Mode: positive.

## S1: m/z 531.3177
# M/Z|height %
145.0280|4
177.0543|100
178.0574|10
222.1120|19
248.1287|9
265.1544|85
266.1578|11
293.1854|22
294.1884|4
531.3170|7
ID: Likely Kukoamine A, O=C(CCc1ccc(O)c(O)c1)NCCCNCCCCNCCCNC(=O)CCc1ccc(O)c(O)c1 (C28H42N4O6, [M+H]+). Likely class: Phenols. Estimated probability 0.71. It comes off at 2.0 min.
Peak assignments: 531.3170 = precursor | 293.1854 = C16H25N2O3+ (piece *CCCCNCCCNC(=O)CCc1ccc(O)c(O)c1) | 265.1544 = C14H21N2O3+ (piece *CCNCCCNC(=O)CCc1ccc(O)c(O)c1) | 248.1287 = C14H18NO3+ | 222.1120 = C12H16NO3+ (piece *CCCNC(=O)CCc1ccc(O)c(O)c1) | 177.0543 = C10H9O3+ | 145.0280 = C9H5O2+
Ranked candidates for C28H42N4O6 [M+H]+: Kukoamine A, O=C(CCc1ccc(O)c(O)c1)NCCCNCCCCNCCCNC(=O)CCc1ccc(O)c(O)c1 71% | Kukoamine B, NCCCN(CCCCNCCCNC(=O)CCc1ccc(O)c(O)c1)C(=O)CCc1ccc(O)c(O)c1 17% | other 12%

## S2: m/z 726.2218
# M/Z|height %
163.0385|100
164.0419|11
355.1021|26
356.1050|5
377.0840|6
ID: Ion formula probably C32H40NO18+. This ion alone may not settle the call. Estimated probability 0.58. It comes off at 2.0 min.
Peak assignments: 355.1021 = C16H19O9+ | 163.0385 = C9H7O3+

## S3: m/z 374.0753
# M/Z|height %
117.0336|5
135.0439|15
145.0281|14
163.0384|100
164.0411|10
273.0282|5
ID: Formula: undetermined. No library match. It comes off at 2.2 min.

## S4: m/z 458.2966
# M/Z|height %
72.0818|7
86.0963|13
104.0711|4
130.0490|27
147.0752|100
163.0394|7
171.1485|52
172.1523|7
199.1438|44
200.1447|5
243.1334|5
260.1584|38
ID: Tentatively CCC(C)C(NC(=O)C(NC(=O)C(N)C(C)C)C(C)C)C(=O)NC(CCC(N)=O)C(=O)O or a related isomer (C21H39N5O6, [M+H]+). Estimated probability 0.52. It comes off at 2.2 min.
Peak assignments: 243.1334 = C11H19N2O4+ | 199.1438 = C10H19N2O2+ | 171.1485 = C9H19N2O+ | 163.0394 = C9H7O3+ | 130.0490 = C5H8NO3+ | 104.0711 = C4H10NO2+ | 86.0963 = C5H12N+
Ranked candidates for C21H39N5O6 [M+H]+: CCC(C)C(NC(=O)C(NC(=O)C(N)C(C)C)C(C)C)C(=O)NC(CCC(N)=O)C(=O)O 30% | CC(C)CC(NC(=O)C(NC(=O)C(N)C(C)C)C(C)C)C(=O)NC(CCC(N)=O)C(=O)O (in silico) 11% | other 59%

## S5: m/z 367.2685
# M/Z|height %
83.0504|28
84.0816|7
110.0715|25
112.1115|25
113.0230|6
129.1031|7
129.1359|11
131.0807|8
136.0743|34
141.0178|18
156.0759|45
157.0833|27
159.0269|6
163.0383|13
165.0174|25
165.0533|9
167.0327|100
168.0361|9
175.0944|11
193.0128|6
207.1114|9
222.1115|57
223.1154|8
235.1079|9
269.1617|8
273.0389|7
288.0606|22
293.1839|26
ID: Likely NCCCNCCCCNCCCNC(=O)CCc1ccc(O)c(O)c1 (C19H34N4O3, [M+H]+). Estimated probability 0.73. It comes off at 2.3 min.
Peak assignments: 293.1839 = C16H25N2O3+ (piece *CCCCNCCCNC(=O)CCc1ccc(O)c(O)c1) | 269.1617 = C12H21N4O3+ (C7H14 lost) | 222.1115 = C12H16NO3+ (piece *CCCNC(=O)CCc1ccc(O)c(O)c1) | 207.1114 = C11H15N2O2+ | 167.0327 = C6H5N3O3+• | 163.0383 = C9H7O3+ | 156.0759 = C6H10N3O2+ | 141.0178 = C4H3N3O3+• | 136.0743 = C6H8N4+• | 131.0807 = C5H11N2O2+ | 113.0230 = C5H5O3+ | 112.1115 = C7H14N+ | 110.0715 = C5H8N3+ | 84.0816 = C5H10N+
Ranked candidates for C19H34N4O3 [M+H]+: NCCCNCCCCNCCCNC(=O)CCc1ccc(O)c(O)c1 73% | other 27%

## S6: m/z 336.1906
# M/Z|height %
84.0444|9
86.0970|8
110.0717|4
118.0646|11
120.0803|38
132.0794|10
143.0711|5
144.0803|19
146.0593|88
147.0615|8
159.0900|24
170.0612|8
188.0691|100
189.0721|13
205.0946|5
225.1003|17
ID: Likely formula C17H25N3O4 ([M+H]+, ion C17H26N3O4+). Estimated probability 0.97. It comes off at 2.4 min.
Peak assignments: 225.1003 = C11H15NO4+• | 146.0593 = C9H8NO+ | 144.0803 = C10H10N+ | 143.0711 = C7H11O3+ | 118.0646 = C8H8N+ | 110.0717 = C5H8N3+ | 86.0970 = C5H12N+ | 84.0444 = C4H6NO+

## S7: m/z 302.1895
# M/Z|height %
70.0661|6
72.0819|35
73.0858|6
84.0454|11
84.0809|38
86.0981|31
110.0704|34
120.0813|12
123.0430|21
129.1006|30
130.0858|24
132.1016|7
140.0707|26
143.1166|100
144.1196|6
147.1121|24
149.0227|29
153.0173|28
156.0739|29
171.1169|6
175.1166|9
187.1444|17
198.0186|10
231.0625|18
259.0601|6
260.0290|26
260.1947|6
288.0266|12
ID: By mass alone: 171.1169 C13H15+, 147.1121 C6H15N2O2+, 84.0809 C5H10N+, 70.0661 C4H8N+. Formula: undetermined. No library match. It comes off at 2.4 min.

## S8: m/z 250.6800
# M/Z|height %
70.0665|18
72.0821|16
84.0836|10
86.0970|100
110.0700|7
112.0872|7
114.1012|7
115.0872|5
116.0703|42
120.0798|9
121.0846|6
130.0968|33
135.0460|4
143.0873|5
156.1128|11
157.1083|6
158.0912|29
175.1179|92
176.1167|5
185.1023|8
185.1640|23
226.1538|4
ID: Formula: undetermined. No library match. It comes off at 2.4 min.

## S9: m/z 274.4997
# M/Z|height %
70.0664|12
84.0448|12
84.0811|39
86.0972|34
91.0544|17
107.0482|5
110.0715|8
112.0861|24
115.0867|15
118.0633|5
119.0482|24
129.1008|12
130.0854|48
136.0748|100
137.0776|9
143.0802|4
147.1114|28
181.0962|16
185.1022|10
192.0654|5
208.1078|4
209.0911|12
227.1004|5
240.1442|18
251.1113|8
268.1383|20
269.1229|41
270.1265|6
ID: Formula: undetermined. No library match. It comes off at 2.4 min.

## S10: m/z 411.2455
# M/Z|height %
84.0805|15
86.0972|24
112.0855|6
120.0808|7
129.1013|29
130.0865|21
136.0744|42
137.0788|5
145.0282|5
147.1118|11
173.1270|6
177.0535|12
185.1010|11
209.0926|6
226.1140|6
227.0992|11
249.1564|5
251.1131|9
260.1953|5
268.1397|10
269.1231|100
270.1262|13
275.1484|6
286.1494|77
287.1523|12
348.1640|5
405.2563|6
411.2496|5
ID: By mass alone: 147.1118 C6H15N2O2+, 130.0865 C6H12NO2+, 86.0972 C5H12N+, 84.0805 C5H10N+. Formula: undetermined. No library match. It comes off at 2.4 min.

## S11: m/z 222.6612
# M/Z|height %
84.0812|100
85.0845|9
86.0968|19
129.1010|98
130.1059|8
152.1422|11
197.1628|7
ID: Formula: undetermined. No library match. It comes off at 2.5 min.

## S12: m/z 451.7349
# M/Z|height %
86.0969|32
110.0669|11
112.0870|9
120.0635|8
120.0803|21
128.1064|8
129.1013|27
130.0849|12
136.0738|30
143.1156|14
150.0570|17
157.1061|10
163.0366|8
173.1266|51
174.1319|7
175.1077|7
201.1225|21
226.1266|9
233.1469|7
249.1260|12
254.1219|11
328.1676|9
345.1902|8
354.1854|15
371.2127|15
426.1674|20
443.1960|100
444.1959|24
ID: By mass alone: 86.0969 C5H12N+. Formula: undetermined. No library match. It comes off at 2.6 min.

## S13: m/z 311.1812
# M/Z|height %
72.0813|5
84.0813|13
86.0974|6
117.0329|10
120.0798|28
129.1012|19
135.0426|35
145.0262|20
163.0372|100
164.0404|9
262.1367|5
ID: By mass alone: 86.0974 C5H12N+, 84.0813 C5H10N+. Formula: undetermined. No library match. It comes off at 2.6 min.

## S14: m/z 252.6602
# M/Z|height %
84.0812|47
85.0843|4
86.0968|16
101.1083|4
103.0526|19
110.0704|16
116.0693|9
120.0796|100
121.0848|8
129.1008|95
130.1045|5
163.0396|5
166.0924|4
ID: Formula: undetermined. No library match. It comes off at 2.6 min.

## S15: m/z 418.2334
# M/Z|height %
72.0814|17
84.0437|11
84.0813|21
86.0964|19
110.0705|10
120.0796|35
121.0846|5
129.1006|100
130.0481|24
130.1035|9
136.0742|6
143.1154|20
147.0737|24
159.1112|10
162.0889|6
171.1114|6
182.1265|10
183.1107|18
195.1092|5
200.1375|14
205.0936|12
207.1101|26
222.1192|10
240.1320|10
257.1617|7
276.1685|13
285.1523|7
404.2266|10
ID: By mass alone: 110.0705 C5H8N3+, 86.0964 C5H12N+, 84.0813 C5H10N+, 84.0437 C4H6NO+, 72.0814 C4H10N+. Formula: undetermined. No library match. It comes off at 2.7 min.

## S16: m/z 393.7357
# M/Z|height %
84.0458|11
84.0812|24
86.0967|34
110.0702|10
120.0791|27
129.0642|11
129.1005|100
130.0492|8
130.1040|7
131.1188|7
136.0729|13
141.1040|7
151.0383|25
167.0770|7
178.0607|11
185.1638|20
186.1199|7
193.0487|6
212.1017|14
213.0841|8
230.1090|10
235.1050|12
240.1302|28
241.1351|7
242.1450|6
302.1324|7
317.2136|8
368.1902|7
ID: By mass alone: 131.1188 C6H15N2O+, 130.0492 C5H8NO3+, 86.0967 C5H12N+, 84.0812 C5H10N+. Formula: undetermined. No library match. It comes off at 2.7 min.

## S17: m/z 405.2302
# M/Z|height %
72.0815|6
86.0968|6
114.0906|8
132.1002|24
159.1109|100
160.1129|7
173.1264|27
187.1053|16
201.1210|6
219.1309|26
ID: By mass alone: 86.0968 C5H12N+, 72.0815 C4H10N+. Formula: undetermined. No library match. It comes off at 2.7 min.

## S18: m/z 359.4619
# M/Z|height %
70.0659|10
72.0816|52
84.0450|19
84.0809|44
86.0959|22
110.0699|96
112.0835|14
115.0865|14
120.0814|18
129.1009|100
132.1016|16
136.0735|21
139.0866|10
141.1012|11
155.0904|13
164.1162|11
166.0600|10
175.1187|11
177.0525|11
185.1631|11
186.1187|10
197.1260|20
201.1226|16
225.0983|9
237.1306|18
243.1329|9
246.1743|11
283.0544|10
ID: By mass alone: 115.0865 C5H11N2O+, 86.0959 C5H12N+, 84.0809 C5H10N+, 84.0450 C4H6NO+, 72.0816 C4H10N+, 70.0659 C4H8N+. Formula: undetermined. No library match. It comes off at 2.7 min.

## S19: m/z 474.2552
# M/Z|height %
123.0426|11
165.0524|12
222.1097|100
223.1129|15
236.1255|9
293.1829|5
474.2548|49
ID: Likely Di-dihydrocaffeoyl spermidine, O=C(CCc1ccc(O)c(O)c1)NCCCCNCCCNC(=O)CCc1ccc(O)c(O)c1 (C25H35N3O6, [M+H]+). Likely class: Phenols. Estimated probability 0.80. It comes off at 2.7 min.
Peak assignments: 474.2548 = precursor | 165.0524 = C7H7N3O2+• | 123.0426 = C5H5N3O+•
Ranked candidates for C25H35N3O6 [M+H]+: Di-dihydrocaffeoyl spermidine, O=C(CCc1ccc(O)c(O)c1)NCCCCNCCCNC(=O)CCc1ccc(O)c(O)c1 80% | NCCCCN(CCCNC(=O)CCc1ccc(O)c(O)c1)C(=O)CCc1ccc(O)c(O)c1 6% | NCCCNCCCCN(C(=O)CCc1ccc(O)c(O)c1)C(=O)CCc1ccc(O)c(O)c1 3% | NCCCN(CCCCNC(=O)CCc1ccc(O)c(O)c1)C(=O)CCc1ccc(O)c(O)c1 3% | other 8%

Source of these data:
Organism or sample type: Solanum tuberosum
Mass spectrometer: maXis
Preparation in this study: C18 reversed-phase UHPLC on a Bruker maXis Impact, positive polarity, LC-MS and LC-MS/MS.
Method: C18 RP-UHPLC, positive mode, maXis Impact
Title: Food potato 2018
Keywords: Food, potato
Repository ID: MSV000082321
